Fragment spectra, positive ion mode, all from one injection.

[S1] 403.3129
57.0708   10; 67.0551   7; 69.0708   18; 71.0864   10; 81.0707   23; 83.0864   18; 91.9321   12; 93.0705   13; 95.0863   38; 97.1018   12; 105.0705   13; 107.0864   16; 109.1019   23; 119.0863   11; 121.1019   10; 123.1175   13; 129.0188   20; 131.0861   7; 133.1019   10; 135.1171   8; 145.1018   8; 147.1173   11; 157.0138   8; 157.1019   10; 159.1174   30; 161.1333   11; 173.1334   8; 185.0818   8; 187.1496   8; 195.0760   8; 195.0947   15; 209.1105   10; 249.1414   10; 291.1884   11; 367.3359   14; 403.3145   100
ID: Precursor loses HCl to 367.3359. Low-mass fragments fit 173.1334 C13H17+, 161.1333 C12H17+, 157.1019 C12H13+, 145.1018 C11H13+, 133.1019 C10H13+, 131.0861 C10H11+, 123.1175 C9H15+, 121.1019 C9H13+, 119.0863 C9H11+, 109.1019 C8H13+, 107.0864 C8H11+, 105.0705 C8H9+, 97.1018 C7H13+, 95.0863 C7H11+, 93.0705 C7H9+, 83.0864 C6H11+, 81.0707 C6H9+, 71.0864 C5H11+, 69.0708 C5H9+, 67.0551 C5H7+, 57.0708 C4H9+. tR 15.0 min.

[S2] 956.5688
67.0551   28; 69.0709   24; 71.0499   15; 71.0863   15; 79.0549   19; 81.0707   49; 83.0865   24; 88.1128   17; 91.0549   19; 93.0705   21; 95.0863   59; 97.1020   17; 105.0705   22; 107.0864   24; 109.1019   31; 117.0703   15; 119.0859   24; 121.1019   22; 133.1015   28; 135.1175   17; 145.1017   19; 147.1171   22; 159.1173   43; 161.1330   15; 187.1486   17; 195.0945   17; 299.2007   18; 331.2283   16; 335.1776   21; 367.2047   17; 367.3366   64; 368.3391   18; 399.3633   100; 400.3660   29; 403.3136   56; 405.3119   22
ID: Low-mass fragments fit 135.1175 C10H15+, 121.1019 C9H13+, 117.0703 C9H9+, 109.1019 C8H13+, 107.0864 C8H11+, 105.0705 C8H9+, 97.1020 C7H13+, 95.0863 C7H11+, 93.0705 C7H9+, 91.0549 C7H7+, 88.1128 C5H14N+, 83.0865 C6H11+, 81.0707 C6H9+, 79.0549 C6H7+, 71.0863 C5H11+, 69.0709 C5H9+, 67.0551 C5H7+. Commonly read as 91.0549 (benzyl or tropylium), though other structures fit. tR 15.1 min.

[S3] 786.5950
67.0552   9 C5H7+; 69.0708   19 C5H9+; 71.0864   10 C5H11+; 81.0708   23 C6H9+; 83.0864   14 C6H11+; 86.0973   15 C5H12N+; 93.0707   9 C7H9+; 95.0863   32 C7H11+; 97.1020   15 C7H13+; 105.0705   13 C8H9+; 107.0860   14 C8H11+; 109.1019   18 C8H13+; 111.1176   10 C8H15+; 119.0863   8 C9H11+; 121.1016   9 C9H13+; 123.1173   8 C9H15+; 125.0006   8 C2H6O4P+; 133.1017   15 C10H13+; 135.1176   7 C10H15+; 145.1015   12 C11H13+; 147.1174   15 C11H15+; 149.1324   8 C11H17+; 159.1173   23 C12H15+; 161.1330   11 C12H17+; 173.1329   9 C13H17+; 184.0741   100; 241.1961   7 C18H25+; 263.2377   10 C18H31O+; 279.2323   8 C18H31O2+; 281.2483   12 C18H33O2+; 349.2522   8; 367.3370   71 C27H43+; 368.3400   16; 385.3476   79 C27H45O+; 386.3519   15; 403.3138   37
ID: Ion formula probably C44H85NO8P+. This scan alone may not settle the call. tR 15.1 min.

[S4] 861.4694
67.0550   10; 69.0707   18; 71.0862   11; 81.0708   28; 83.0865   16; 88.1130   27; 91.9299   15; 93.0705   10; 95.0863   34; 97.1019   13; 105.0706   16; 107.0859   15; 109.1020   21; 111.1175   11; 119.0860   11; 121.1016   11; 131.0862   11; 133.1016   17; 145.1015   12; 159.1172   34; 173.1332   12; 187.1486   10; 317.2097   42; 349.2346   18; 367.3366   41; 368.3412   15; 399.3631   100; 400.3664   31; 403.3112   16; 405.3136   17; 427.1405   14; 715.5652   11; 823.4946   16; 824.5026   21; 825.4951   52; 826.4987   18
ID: Precursor loses HCl to 825.4951. Low-mass fragments fit 133.1016 C10H13+, 131.0862 C10H11+, 121.1016 C9H13+, 119.0860 C9H11+, 111.1175 C8H15+, 109.1020 C8H13+, 107.0859 C8H11+, 105.0706 C8H9+, 97.1019 C7H13+, 95.0863 C7H11+, 93.0705 C7H9+, 88.1130 C5H14N+, 83.0865 C6H11+, 81.0708 C6H9+, 71.0862 C5H11+, 69.0707 C5H9+, 67.0550 C5H7+. tR 15.1 min.

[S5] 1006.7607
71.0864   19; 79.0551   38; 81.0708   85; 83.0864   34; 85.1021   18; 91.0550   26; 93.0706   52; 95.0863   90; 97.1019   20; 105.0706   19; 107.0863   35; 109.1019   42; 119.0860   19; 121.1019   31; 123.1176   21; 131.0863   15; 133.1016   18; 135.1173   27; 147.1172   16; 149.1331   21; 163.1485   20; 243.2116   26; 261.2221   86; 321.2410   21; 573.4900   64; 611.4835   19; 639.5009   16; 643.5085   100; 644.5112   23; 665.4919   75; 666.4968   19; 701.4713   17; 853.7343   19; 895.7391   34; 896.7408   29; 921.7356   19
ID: Low-mass fragments fit 149.1331 C11H17+, 133.1016 C10H13+, 131.0863 C10H11+, 123.1176 C9H15+, 121.1019 C9H13+, 119.0860 C9H11+, 109.1019 C8H13+, 107.0863 C8H11+, 105.0706 C8H9+, 97.1019 C7H13+, 95.0863 C7H11+, 93.0706 C7H9+, 91.0550 C7H7+, 85.1021 C6H13+, 83.0864 C6H11+, 81.0708 C6H9+, 79.0551 C6H7+, 71.0864 C5H11+. Commonly read as 91.0550 (benzyl or tropylium), though other structures fit. tR 15.1 min.

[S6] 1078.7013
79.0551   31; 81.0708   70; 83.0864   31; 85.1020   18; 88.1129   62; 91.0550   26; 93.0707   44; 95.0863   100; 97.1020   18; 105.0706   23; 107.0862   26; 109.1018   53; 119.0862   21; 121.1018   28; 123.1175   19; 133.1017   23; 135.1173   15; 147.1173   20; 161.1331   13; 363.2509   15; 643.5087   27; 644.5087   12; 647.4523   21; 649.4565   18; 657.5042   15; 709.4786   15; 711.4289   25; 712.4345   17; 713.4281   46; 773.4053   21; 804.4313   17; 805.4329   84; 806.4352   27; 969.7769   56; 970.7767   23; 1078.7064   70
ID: Low-mass fragments fit 133.1017 C10H13+, 123.1175 C9H15+, 121.1018 C9H13+, 119.0862 C9H11+, 109.1018 C8H13+, 107.0862 C8H11+, 105.0706 C8H9+, 97.1020 C7H13+, 95.0863 C7H11+, 93.0707 C7H9+, 91.0550 C7H7+, 88.1129 C5H14N+, 85.1020 C6H13+, 83.0864 C6H11+, 81.0708 C6H9+, 79.0551 C6H7+. Commonly read as 91.0550 (benzyl or tropylium), though other structures fit. tR 15.1 min.

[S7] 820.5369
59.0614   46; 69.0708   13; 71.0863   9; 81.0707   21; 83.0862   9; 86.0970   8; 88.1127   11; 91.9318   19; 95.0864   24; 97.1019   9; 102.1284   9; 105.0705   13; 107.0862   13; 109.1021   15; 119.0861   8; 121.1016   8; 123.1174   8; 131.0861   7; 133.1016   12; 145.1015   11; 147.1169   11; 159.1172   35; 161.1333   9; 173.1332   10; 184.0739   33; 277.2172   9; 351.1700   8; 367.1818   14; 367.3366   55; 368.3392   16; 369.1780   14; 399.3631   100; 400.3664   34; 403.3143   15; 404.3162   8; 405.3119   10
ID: Low-mass fragments fit 161.1333 C12H17+, 131.0861 C10H11+, 123.1174 C9H15+, 121.1016 C9H13+, 119.0861 C9H11+, 109.1021 C8H13+, 107.0862 C8H11+, 105.0705 C8H9+, 102.1284 C6H16N+, 97.1019 C7H13+, 95.0864 C7H11+, 88.1127 C5H14N+, 86.0970 C5H12N+, 83.0862 C6H11+, 81.0707 C6H9+, 71.0863 C5H11+, 69.0708 C5H9+, 59.0614 C2H7N2+. tR 15.1 min.

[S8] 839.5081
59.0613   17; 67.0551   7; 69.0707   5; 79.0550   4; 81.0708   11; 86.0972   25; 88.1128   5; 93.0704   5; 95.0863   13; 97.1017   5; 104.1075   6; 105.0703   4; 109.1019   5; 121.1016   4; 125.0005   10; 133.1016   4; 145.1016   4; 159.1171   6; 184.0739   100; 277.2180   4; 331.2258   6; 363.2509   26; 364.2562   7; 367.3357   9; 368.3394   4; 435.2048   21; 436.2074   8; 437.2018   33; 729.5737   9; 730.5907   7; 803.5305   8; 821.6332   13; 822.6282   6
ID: Low-mass fragments fit 109.1019 C8H13+, 104.1075 C5H14NO+, 97.1017 C7H13+, 95.0863 C7H11+, 93.0704 C7H9+, 86.0972 C5H12N+, 81.0708 C6H9+, 69.0707 C5H9+, 67.0551 C5H7+, 59.0613 C2H7N2+. tR 15.1 min.

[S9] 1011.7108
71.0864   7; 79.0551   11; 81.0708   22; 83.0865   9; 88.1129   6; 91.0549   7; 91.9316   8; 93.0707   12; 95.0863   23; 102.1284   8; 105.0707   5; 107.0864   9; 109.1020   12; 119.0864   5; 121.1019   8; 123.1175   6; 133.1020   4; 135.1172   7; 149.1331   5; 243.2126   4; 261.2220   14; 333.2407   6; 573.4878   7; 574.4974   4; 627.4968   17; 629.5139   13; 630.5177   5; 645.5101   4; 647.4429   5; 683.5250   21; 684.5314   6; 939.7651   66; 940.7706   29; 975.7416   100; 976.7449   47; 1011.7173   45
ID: Precursor loses HCl to 975.7416. Low-mass fragments fit 123.1175 C9H15+, 121.1019 C9H13+, 109.1020 C8H13+, 107.0864 C8H11+, 105.0707 C8H9+, 102.1284 C6H16N+, 95.0863 C7H11+, 93.0707 C7H9+, 91.0549 C7H7+, 88.1129 C5H14N+, 83.0865 C6H11+, 81.0708 C6H9+, 79.0551 C6H7+, 71.0864 C5H11+. tR 15.1 min.

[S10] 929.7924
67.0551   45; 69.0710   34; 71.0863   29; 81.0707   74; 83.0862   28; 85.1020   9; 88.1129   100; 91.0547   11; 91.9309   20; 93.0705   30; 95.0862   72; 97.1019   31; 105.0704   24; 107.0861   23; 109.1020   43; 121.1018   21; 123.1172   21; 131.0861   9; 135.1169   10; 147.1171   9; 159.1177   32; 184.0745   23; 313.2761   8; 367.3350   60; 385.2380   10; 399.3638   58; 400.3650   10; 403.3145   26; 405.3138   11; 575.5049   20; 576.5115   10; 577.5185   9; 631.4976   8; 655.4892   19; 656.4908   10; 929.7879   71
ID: Low-mass fragments fit 159.1177 C12H15+, 131.0861 C10H11+, 121.1018 C9H13+, 109.1020 C8H13+, 107.0861 C8H11+, 105.0704 C8H9+, 97.1019 C7H13+, 95.0862 C7H11+, 93.0705 C7H9+, 91.0547 C7H7+, 88.1129 C5H14N+, 85.1020 C6H13+, 83.0862 C6H11+, 81.0707 C6H9+, 71.0863 C5H11+, 69.0710 C5H9+, 67.0551 C5H7+. tR 15.1 min.

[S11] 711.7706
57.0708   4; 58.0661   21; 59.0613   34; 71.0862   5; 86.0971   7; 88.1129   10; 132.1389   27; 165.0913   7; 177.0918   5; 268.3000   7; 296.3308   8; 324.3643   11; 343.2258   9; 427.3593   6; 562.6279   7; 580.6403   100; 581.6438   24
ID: Low-mass fragments fit 132.1389 C7H18NO+, 88.1129 C5H14N+, 86.0971 C5H12N+, 71.0862 C5H11+, 59.0613 C2H7N2+, 58.0661 C3H8N+. tR 15.1 min.

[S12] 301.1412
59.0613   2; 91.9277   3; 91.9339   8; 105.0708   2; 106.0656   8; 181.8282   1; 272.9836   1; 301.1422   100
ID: Ion formula probably C16H22NaO4+. This scan alone may not settle the call. tR 15.1 min.

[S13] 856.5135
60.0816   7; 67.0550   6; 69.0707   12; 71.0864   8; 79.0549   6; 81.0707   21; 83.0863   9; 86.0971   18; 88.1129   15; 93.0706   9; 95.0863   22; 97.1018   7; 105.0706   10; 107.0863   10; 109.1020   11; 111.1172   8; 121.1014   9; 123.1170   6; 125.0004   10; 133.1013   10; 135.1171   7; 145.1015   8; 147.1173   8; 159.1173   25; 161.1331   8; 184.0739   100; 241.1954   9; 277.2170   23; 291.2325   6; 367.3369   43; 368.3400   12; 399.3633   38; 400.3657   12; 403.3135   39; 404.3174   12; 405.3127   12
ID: Low-mass fragments fit 111.1172 C8H15+, 109.1020 C8H13+, 107.0863 C8H11+, 105.0706 C8H9+, 97.1018 C7H13+, 95.0863 C7H11+, 93.0706 C7H9+, 88.1129 C5H14N+, 86.0971 C5H12N+, 83.0863 C6H11+, 81.0707 C6H9+, 79.0549 C6H7+, 71.0864 C5H11+, 69.0707 C5H9+, 67.0550 C5H7+, 60.0816 C3H10N+. tR 15.2 min.

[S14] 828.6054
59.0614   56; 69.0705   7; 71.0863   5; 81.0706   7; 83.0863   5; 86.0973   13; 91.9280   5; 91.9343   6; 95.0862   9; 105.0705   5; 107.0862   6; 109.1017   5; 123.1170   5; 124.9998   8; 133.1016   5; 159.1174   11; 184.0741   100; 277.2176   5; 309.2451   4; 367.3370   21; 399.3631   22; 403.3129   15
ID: Low-mass fragments fit 109.1017 C8H13+, 107.0862 C8H11+, 95.0862 C7H11+, 86.0973 C5H12N+, 83.0863 C6H11+, 81.0706 C6H9+, 69.0705 C5H9+, 59.0614 C2H7N2+. tR 15.2 min.

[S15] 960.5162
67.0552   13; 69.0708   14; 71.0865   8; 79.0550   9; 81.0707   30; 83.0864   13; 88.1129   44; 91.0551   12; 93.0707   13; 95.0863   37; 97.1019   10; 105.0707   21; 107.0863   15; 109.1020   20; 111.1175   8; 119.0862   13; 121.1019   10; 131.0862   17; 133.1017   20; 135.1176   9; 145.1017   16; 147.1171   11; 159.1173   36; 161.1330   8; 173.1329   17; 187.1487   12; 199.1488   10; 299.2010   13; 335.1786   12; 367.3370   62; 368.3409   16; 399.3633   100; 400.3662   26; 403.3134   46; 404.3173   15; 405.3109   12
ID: Low-mass fragments fit 135.1176 C10H15+, 133.1017 C10H13+, 131.0862 C10H11+, 121.1019 C9H13+, 119.0862 C9H11+, 111.1175 C8H15+, 109.1020 C8H13+, 107.0863 C8H11+, 105.0707 C8H9+, 97.1019 C7H13+, 95.0863 C7H11+, 93.0707 C7H9+, 91.0551 C7H7+, 88.1129 C5H14N+, 83.0864 C6H11+, 81.0707 C6H9+, 79.0550 C6H7+, 71.0865 C5H11+, 69.0708 C5H9+, 67.0552 C5H7+. tR 15.2 min.

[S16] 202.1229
174.0918   43 C11H12NO+ loss of C2H4; 175.0952   4; 202.1232   100 C13H16NO+ (precursor)
ID: Tentatively 6-ethoxy-2,4-dimethylquinoline, CCOc1ccc2nc(C)cc(C)c2c1 (C13H15NO, [M+H]+). tR 15.2 min.
Possible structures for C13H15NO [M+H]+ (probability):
  0.66 6-ethoxy-2,4-dimethylquinoline, CCOc1ccc2nc(C)cc(C)c2c1
  0.34 other

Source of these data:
Sample origin: Homo sapiens
Mass spectrometer: Q-Exactive
Preparation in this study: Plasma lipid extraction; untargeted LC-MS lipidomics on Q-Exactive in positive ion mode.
Clinical group: normal control
Material: plasma
Method: positive mode LC-MS, Q-Exactive
Study: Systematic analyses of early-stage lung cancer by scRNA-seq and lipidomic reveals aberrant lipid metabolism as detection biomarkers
